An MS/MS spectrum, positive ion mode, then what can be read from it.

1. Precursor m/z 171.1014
(82.080 5) (91.057 3) (95.086 9)(C7H11+ (loss of C2H4O3)) (96.041 4) (99.076 7) (107.083 5) (124.110 5) (125.080 3) (125.096 10)(C8H13O+ (loss of CH2O2)) (143.109 30)(C8H15O2+ (loss of CO)) (144.082 6) (151.852 4) (152.117 7) (153.074 7) (153.091 5)(C9H13O2+ (loss of H2O)) (154.094 6) (158.015 2) (171.100 100)
Tentative composition C9H15O3+. It comes off at 2.7 min.

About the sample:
Species: Homo sapiens
Mass spectrometer: maXis
Extract: 80% methanol
Material: skin swab
Treatment: decomposition of donor body outdoors
Clinical group: deceased
Method: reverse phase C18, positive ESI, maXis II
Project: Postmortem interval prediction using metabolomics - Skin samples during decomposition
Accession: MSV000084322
